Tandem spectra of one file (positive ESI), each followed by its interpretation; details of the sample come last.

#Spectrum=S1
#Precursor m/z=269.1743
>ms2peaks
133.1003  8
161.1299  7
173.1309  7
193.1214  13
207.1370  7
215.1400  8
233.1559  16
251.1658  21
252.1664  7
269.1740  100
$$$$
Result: The ion is C15H25O4+. A better scan would help confirm this. Retention 2.5 min.

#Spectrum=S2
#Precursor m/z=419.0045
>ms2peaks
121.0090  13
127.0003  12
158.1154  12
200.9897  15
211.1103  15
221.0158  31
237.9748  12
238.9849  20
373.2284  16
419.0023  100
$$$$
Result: Best ion formula, uncertain: C12H19Cl3NaO8+. A better scan would help confirm this. Retention 2.5 min.

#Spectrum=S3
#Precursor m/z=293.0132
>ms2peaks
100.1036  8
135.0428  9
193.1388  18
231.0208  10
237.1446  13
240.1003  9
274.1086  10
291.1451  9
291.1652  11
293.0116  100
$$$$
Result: The ion is C9H10N4NaO2S2+. Another ion of the same compound would help confirm this. Retention 2.6 min.

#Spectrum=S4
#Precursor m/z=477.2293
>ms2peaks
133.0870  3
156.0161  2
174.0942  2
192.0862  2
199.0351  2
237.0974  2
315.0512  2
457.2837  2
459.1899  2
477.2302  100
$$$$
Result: Best ion formula, uncertain: C20H38NaO11+. Another ion of the same compound would help confirm this. Retention 2.6 min.

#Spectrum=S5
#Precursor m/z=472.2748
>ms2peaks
89.0574  19
133.0845  7 <C6H13O3+>
155.0702  9 <C8H11O3+>
199.1009  9
261.1291  8
455.1472  7
455.2456  100 <C20H39O11+ (loss of NH3)>
456.2519  39
457.2555  9
472.2715  25
$$$$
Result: Best ion formula, uncertain: C20H42NO11+. A better scan would help confirm this. (p = 0.80). Retention 2.6 min.

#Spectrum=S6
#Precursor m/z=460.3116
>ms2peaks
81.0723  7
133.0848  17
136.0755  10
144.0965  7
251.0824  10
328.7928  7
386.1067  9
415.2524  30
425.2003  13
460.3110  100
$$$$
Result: Best ion formula, uncertain: C20H46NO10+. A better scan would help confirm this. Retention 2.6 min.

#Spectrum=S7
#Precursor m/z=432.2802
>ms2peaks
89.0583  27
133.0851  33 <C6H13O3+ (*CCOCCOCCO)>
177.1116  16 <C8H17O4+ (*CCOCCOCCOCCO)>
221.1383  6 <C10H21O5+ (*CCOCCOCCOCCOCCO)>
327.1990  3
371.2286  3
415.2538  100 <C18H39O10+ (loss of NH3)>
416.2561  17
417.2603  3
432.2801  37 <C18H42NO10+ precursor>
$$$$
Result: [M+NH4]+ of C18H38O10, probably Nonaethylene glycol, OCCOCCOCCOCCOCCOCCOCCOCCOCCO. Likely class: Organooxygen compounds. (p = 0.87). Retention 2.6 min.
Structure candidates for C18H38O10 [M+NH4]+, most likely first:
  Nonaethylene glycol, OCCOCCOCCOCCOCCOCCOCCOCCOCCO 0.87
  not listed 0.13

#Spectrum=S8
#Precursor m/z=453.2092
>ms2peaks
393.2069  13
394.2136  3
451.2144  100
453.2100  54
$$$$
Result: The ion is C18H38KO10+. Another ion of the same compound would help confirm this. Much of the strong signal is not assigned to this ion. Retention 2.6 min.

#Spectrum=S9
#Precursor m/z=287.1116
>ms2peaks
172.0865  12 <C10H10N3+>
173.1040  9
190.0972  2 <C10H12N3O+ (loss of C4H3NO2)>
198.0647  4 <C11H8N3O+ (loss of C3H7NO2)>
200.0820  2 <C11H10N3O+ (loss of C3H5NO2)>
216.0769  5 <C11H10N3O2+ (loss of C3H5NO)>
216.1138  2 <C12H14N3O+ (loss of C2HNO2)>
243.0871  17 <C12H11N4O2+ (loss of C2H4O)>
244.1082  6 <C13H14N3O2+ (loss of HNCO)>
287.1131  100 <C14H15N4O3+ precursor>
$$$$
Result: [M+H]+ of C14H14N4O3, probably 10-(2-hydroxyethyl)-7,8-dimethylbenzo[g]pteridine-2,4-dione, Cc1cc2nc3c(=O)[nH]c(=O)nc-3n(CCO)c2cc1C. Likely class: Pteridines and derivatives. (p = 0.75). Retention 2.7 min.
Structure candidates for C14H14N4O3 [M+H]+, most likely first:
  10-(2-hydroxyethyl)-7,8-dimethylbenzo[g]pteridine-2,4-dione, Cc1cc2nc3c(=O)[nH]c(=O)nc-3n(CCO)c2cc1C 0.75
  not listed 0.25

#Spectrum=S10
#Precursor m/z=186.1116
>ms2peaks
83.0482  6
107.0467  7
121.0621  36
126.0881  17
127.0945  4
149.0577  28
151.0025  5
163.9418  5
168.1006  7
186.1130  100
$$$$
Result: The ion is C9H16NO3+. A better scan would help confirm this. Retention 2.7 min.

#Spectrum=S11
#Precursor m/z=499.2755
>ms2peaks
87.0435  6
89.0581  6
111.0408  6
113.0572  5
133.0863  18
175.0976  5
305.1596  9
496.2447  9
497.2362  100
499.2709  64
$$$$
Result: Best ion formula, uncertain: C22H43O12+. A better scan would help confirm this. Retention 2.7 min.

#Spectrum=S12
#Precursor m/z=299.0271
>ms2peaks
120.0434  28 <C7H6NO+>
146.0587  10 <C9H8NO+>
148.0507  22 <C7H6N3O+>
171.1192  11
184.0055  89 <C7H6NO3S+>
186.0156  10 <C6H8N3S2+>
231.0597  17
283.0080  12 <C10H9N3O3S2+•>
297.1718  16
299.0251  100 <C10H11N4O3S2+ precursor>
$$$$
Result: Best ion formula, uncertain: C10H11N4O3S2+. (p = 0.58). Retention 2.7 min.
Structure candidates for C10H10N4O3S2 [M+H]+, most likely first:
  Cc1nnc(NS(=O)(=O)c2ccc(NC=O)cc2)s1 (in silico) 0.13
  not listed 0.87

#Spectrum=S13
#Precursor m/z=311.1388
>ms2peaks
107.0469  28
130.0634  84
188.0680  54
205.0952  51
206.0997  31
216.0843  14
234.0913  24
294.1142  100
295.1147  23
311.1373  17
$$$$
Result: The ion is C18H19N2O3+. A better scan would help confirm this. Retention 2.7 min.

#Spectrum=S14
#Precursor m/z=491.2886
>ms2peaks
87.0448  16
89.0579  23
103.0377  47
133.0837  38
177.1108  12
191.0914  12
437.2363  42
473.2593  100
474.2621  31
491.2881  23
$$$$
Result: Best ion formula, uncertain: C28H44O5P+. This spectrum alone may not be enough to confirm it. Retention 2.8 min.

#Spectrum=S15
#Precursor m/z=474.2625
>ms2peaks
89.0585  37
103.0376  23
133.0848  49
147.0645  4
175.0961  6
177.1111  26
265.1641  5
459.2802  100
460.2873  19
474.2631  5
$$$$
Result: Fragments with one fitting formula: 103.0376 C4H7O3+, 89.0585 C4H9O2+. Possible markers: 89.0585 (polyethylene glycol unit). Formula: undetermined. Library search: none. Retention 2.8 min.

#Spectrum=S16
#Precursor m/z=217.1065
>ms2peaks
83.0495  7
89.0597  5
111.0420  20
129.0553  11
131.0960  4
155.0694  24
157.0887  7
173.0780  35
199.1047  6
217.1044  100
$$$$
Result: Fragments with one fitting formula: 89.0597 C4H9O2+, 83.0495 C5H7O+. Formula: undetermined. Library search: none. Retention 2.8 min.

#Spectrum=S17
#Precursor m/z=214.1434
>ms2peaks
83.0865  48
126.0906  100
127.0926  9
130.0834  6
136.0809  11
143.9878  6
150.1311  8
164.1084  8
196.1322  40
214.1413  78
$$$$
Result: Mass differences fit H2O to 196.1322. Formula: undetermined. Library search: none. Retention 2.8 min.

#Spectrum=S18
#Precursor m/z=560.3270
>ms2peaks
89.0579  14
99.0424  7
111.0453  9
133.0851  18 <C6H13O3+>
261.1340  13 <C12H21O6+>
347.1442  8
461.3443  7
543.2994  100 <C24H47O13+ (loss of NH3)>
544.3097  44
560.3257  70 <C24H50NO13+ precursor>
$$$$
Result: Likely formula C24H46O13 ([M+NH4]+, ion C24H50NO13+). A better scan would help confirm this. (p = 0.88). Retention 2.8 min.
Structure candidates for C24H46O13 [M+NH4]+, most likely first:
  OCCOCCOCCOCCOCCOC1COC2C(OCCOCCOCCOCCO)COC12 (in silico) 0.07
  OCCOCCOCCOCCOCCOC=COC=COCCOCCOCCOCCOCCO (in silico) 0.05
  not listed 0.88

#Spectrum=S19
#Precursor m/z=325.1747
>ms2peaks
83.0838  5
126.0903  100 <C7H12NO+>
136.0742  13 <C8H10NO+>
137.0525  5
164.0705  10 <C9H10NO2+>
165.0574  7
182.0800  21 <C9H12NO3+>
183.0843  9
200.0898  15 <C9H14NO4+>
325.1747  10 <C16H25N2O5+ precursor>
$$$$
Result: Best ion formula, uncertain: C16H25N2O5+. (p = 0.58). Retention 2.9 min.

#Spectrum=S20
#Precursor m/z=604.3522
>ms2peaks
89.0569  10
133.0842  13
155.0662  7
221.1358  5
293.1432  8
305.1542  6 <C21H21O2+>
547.3555  6
587.3274  100 <C26H51O14+ (loss of NH3)>
588.3326  19
604.3534  98 <C26H54NO14+ precursor>
$$$$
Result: Likely formula C26H50O14 ([M+NH4]+, ion C26H54NO14+). A better scan would help confirm this. (p = 0.85). Retention 2.9 min.

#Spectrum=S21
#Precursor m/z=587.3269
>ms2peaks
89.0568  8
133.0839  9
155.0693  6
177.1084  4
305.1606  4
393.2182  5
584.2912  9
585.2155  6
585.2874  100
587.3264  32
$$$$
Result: Best ion formula, uncertain: C26H51O14+. A better scan would help confirm this. Much of the strong signal is not assigned to this ion. Retention 2.9 min.

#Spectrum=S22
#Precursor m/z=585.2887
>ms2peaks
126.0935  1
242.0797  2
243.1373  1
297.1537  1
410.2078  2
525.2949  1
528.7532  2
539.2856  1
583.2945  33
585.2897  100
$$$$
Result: Best ion formula, uncertain: C24H50KO13+. A better scan would help confirm this. Retention 2.9 min.

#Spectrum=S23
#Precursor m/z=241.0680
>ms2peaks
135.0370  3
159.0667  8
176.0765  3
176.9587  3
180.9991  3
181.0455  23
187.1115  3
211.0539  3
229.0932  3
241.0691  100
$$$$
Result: Likely formula C9H14O6 ([M+Na]+, ion C9H14NaO6+). Retention 3.0 min.

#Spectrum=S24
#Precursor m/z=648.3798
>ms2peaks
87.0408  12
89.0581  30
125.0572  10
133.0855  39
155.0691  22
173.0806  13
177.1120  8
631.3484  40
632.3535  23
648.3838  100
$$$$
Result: Mass differences fit NH3 to 631.3484. Formula: undetermined. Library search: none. Retention 3.0 min.

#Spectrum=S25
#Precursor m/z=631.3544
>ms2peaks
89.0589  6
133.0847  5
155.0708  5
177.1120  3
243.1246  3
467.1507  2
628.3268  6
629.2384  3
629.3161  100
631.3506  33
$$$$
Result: Best ion formula, uncertain: C28H55O15+. A better scan would help confirm this. Much of the strong signal is not assigned to this ion. Retention 3.0 min.

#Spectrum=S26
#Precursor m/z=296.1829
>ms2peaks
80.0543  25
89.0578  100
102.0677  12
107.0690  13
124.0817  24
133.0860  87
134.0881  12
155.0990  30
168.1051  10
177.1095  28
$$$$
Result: Fragments with one fitting formula: 133.0860 C6H13O3+, 107.0690 C4H11O3+. Possible markers: 133.0860 (polyethylene glycol unit). Formula: undetermined. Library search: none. Retention 3.0 min.

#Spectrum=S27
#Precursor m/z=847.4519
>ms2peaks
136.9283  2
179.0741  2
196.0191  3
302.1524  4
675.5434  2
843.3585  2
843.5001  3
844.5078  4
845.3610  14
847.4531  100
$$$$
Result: The ion is C36H72NaO20+. Another ion of the same compound would help confirm this. Retention 3.0 min.

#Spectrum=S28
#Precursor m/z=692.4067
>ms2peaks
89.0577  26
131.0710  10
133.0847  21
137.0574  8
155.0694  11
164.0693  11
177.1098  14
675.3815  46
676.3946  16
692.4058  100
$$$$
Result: Best ion formula, uncertain: C30H62NO16+. Another ion of the same compound would help confirm this. Retention 3.0 min.

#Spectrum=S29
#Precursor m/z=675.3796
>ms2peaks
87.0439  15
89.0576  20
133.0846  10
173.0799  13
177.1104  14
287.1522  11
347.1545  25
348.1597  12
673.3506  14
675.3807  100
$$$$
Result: Best ion formula, uncertain: C30H59O16+. Retention 3.0 min.

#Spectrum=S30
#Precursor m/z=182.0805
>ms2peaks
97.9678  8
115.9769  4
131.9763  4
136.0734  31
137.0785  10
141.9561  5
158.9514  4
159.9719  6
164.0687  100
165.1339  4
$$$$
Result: The ion is C9H12NO3+. A better scan would help confirm this. Retention 3.0 min.

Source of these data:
Sample origin: Homo sapiens
Instrument: maXis
Study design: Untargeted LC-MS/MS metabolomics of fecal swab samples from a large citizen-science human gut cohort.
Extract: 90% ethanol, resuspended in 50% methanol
Material: feces
Clinical group: healthy
Data set: AmericanGut3K dataset
Accession: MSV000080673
